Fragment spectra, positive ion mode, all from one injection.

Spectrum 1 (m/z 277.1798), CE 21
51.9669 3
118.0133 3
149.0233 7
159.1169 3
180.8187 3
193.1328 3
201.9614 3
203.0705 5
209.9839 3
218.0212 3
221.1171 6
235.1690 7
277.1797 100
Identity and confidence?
Best ion formula, uncertain: C17H25O3+. Observed at 146 s.

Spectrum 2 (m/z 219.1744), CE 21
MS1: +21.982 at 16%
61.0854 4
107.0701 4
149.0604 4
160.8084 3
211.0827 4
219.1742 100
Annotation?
Best ion formula, uncertain: C15H23O+. This scan alone may not settle the call. Observed at 146 s.

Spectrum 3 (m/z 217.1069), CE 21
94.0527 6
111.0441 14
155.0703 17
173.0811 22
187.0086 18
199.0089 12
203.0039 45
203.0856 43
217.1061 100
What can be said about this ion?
Best ion formula, uncertain: C10H17O5+. This spectrum alone may not be enough to confirm it. The spectrum may be mixed. Observed at 146 s.

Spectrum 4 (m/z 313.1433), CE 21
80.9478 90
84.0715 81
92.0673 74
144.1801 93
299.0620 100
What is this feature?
Best ion formula, uncertain: C19H21O4+. This scan alone may not settle the call. Much of the strong signal is not assigned to this ion. Observed at 146 s.

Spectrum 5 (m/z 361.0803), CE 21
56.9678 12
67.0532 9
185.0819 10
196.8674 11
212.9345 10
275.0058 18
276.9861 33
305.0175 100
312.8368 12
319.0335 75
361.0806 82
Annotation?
Likely metal adduct ion. Observed at 146 s.

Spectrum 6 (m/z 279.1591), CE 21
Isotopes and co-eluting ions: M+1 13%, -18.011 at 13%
57.0700 20 C4H9+
71.0855 12 C5H11+
124.0224 7
149.0233 100 C8H5O3+
167.0338 30 C8H7O4+
203.0851 50
251.0704 9
279.1587 20 C16H23O4+ precursor
What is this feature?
Tentatively MEHP, CCCCC(CC)COC(=O)c1ccccc1C(=O)O (C16H22O4, [M+H]+). Likely class: Benzene and substituted derivatives. Observed at 147 s.
Chance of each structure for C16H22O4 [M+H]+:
- MEHP, CCCCC(CC)COC(=O)c1ccccc1C(=O)O: 0.64
- Octyl hydrogen phthalate, CCCCCCCCOC(=O)c1ccccc1C(=O)O: 0.04
- none of these: 0.32

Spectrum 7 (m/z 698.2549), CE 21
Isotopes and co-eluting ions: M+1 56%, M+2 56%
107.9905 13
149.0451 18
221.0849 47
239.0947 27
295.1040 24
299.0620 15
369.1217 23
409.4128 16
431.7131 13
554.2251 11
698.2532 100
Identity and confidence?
Likely siloxane background ion. This scan alone may not settle the call. Observed at 147 s.

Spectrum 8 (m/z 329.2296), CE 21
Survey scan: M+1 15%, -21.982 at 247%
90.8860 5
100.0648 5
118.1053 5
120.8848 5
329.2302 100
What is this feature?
Composition C16H34NaO5+; not identified further. This ion alone may not settle the call. Observed at 147 s.

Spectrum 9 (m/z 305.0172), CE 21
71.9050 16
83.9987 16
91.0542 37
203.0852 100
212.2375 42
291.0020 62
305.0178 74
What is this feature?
Likely metal adduct ion. This scan alone may not settle the call. The spectrum may be mixed. Observed at 147 s.

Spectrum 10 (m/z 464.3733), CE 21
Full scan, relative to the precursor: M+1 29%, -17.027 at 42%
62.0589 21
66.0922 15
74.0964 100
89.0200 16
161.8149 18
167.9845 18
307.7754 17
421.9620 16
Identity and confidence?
Best ion formula, uncertain: C28H50NO4+. Observed at 147 s.

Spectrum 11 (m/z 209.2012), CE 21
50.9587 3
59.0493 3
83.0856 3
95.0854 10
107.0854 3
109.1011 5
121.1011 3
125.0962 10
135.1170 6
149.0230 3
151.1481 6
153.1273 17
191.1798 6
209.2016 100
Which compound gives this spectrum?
Unknown. The spectrum may be mixed. Observed at 148 s.

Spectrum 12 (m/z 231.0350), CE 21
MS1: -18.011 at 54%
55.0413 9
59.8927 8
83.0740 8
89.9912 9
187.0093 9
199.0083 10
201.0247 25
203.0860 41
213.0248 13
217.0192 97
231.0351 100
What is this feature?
Neutral losses: H2O to 213.0248, CH2O to 201.0247, CH4O to 199.0083. Observed at 148 s.

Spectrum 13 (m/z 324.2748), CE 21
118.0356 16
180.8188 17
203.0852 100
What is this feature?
Best ion formula, uncertain: C16H38NO5+. This ion alone may not settle the call. Much of the strong signal is not assigned to this ion. The spectrum may be mixed. Observed at 148 s.

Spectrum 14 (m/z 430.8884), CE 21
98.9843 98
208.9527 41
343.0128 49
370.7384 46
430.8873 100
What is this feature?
Likely inorganic or metal-containing ion. The spectrum may be mixed. Observed at 148 s.

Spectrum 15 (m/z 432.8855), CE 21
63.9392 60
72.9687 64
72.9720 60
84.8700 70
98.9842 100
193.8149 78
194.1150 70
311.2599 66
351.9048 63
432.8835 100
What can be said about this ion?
Likely inorganic or metal-containing ion. The spectrum may be mixed. Observed at 148 s.

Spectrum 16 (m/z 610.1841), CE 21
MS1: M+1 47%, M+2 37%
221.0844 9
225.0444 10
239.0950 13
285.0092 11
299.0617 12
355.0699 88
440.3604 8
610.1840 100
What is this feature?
Likely siloxane background ion. Observed at 148 s.

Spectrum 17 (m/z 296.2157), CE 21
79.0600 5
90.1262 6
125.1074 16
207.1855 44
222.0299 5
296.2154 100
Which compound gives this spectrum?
Candidate ion formulas, none certain: C16H30N3S+ 0.38. Observed at 149 s.

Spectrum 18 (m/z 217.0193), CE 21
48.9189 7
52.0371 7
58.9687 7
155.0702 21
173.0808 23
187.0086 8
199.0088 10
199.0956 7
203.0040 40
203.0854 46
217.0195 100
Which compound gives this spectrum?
Unknown. The spectrum may be mixed. Observed at 149 s.

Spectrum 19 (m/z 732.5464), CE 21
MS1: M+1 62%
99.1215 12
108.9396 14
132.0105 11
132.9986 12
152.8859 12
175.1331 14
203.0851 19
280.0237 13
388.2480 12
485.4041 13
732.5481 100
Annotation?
Composition C36H78NO13+; not identified further. This scan alone may not settle the call. Observed at 149 s.

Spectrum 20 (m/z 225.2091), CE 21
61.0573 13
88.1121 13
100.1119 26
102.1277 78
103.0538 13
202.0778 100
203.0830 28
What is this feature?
No annotation. The spectrum may be mixed. Observed at 149 s.

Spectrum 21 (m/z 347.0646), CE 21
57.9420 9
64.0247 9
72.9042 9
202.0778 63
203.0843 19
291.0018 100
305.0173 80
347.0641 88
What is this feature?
Likely metal adduct ion. Observed at 150 s.

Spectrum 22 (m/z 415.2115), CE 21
59.9225 11
119.0856 100 C9H11+
202.0779 100 C16H10+•
203.0820 18
212.0955 13
415.2106 34 C24H31O6+ precursor
What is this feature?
Best ion formula, uncertain: C24H31O6+. Observed at 150 s.
Chance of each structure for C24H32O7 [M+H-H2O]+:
- Schizandrin, COc1cc2c(c(OC)c1OC)-c1c(cc(OC)c(OC)c1OC)CC(C)(O)C(C)C2: 0.30
- none of these: 0.70

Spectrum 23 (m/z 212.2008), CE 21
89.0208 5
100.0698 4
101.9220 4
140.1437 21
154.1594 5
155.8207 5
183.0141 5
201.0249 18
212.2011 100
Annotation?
Best ion formula, uncertain: C13H26NO+. This spectrum alone may not be enough to confirm it. Observed at 151 s.

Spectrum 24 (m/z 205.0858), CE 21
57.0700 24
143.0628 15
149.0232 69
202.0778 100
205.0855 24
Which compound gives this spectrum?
Best ion formula, uncertain: C12H13O3+. Observed at 151 s.

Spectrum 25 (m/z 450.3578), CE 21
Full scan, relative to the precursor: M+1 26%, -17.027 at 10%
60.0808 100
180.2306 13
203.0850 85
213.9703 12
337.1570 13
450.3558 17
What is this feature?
Best ion formula, uncertain: C27H48NO4+. This scan alone may not settle the call. Observed at 151 s.

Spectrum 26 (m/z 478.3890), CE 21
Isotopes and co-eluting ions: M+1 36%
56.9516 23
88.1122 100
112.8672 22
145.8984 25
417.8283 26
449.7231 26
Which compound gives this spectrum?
Best ion formula, uncertain: C29H52NO4+. Much of the strong signal is not assigned to this ion. Observed at 151 s.

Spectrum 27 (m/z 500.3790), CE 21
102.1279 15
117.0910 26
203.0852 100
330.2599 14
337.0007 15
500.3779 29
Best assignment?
Composition C24H54NO9+; not identified further. This scan alone may not settle the call. Observed at 152 s.

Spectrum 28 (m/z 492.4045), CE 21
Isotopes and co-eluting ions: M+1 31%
77.0404 7
102.1277 100 C6H16N+
113.9944 9
243.0215 8
262.1241 8
299.1659 8
309.0332 9
Which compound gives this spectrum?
Best ion formula, uncertain: C30H54NO4+. This scan alone may not settle the call. Observed at 152 s.

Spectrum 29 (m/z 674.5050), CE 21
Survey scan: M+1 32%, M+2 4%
114.1448 4
115.0755 5 C6H11O2+
117.0909 38 C6H13O2+
175.1327 17 C9H19O3+
233.1751 7 C12H25O4+
337.9016 4
400.1086 4
595.4972 4
657.4807 7
674.5042 100 C33H72NO12+ precursor
Identity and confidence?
Tentatively PPG (11), CC(O)COC(C)COC(C)COC(C)COC(C)COC(C)COC(C)COC(C)COC(C)COC(C)COC(C)CO (C33H68O12, [M+NH4]+). Observed at 153 s.
Chance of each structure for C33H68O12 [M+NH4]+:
- PPG (11), CC(O)COC(C)COC(C)COC(C)COC(C)COC(C)COC(C)COC(C)COC(C)COC(C)COC(C)CO: 0.68
- none of these: 0.32

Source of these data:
Sample origin: Homo sapiens; human cytomegalovirus
Instrument: Thermo Orbitrap Exploris 240
Run details: treatment: HCMV infection with phosphonoacetic acid; material: cultured primary fibroblast cells; strain: primary human foreskin fibroblasts (HFF); time: 72 hours post infection; dose: 100 ug/mL; method: positive mode, reversed phase C18
Dataset: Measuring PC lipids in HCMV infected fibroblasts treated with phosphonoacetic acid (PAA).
